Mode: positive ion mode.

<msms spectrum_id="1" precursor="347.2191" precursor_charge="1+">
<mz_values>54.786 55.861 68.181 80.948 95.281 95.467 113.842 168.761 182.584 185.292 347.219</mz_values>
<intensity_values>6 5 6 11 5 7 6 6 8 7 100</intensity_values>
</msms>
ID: Best ion formula, uncertain: C19H32NaO4+. Another ion of the same compound would help confirm this. It comes off at 6.2 min.

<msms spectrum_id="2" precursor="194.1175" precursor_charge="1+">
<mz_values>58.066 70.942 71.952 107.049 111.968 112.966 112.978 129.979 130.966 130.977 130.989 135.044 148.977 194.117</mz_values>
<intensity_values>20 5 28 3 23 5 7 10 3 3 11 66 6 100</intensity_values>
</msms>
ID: C11H16NO2+; most likely C11H16NO2 as [M]+. No structure assigned. It comes off at 6.2 min.
Possible structures for C11H16NO2 [M]+ (probability): 0.48 (4-carboxyphenyl)methyl-trimethylazanium, C[N+](C)(C)Cc1ccc(C(=O)O)cc1; 0.03 (3-carboxyphenyl)methyl-trimethylazanium, C[N+](C)(C)Cc1cccc(C(=O)O)c1; 0.49 none of these
Peaks: 58.066 C3H8N+; 107.049 C7H7O+; 135.044 C8H7O2+; 194.117 C11H16NO2+ precursor

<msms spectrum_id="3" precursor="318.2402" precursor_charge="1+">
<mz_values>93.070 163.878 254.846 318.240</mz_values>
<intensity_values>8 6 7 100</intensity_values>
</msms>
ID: Best ion formula, uncertain: C18H33NNaO2+. Another ion of the same compound would help confirm this. It comes off at 6.2 min.

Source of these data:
Organism or sample type: Homo sapiens
Instrument: Q Exactive
Sample: material: blood plasma; extract: methanol-water (4:1); time: Visit2; sampling clock time: 5:20; clinical group: sleep deprivation; method: C18 positive mode Q Exactive
Study: ONR Primary - Human-Plasma
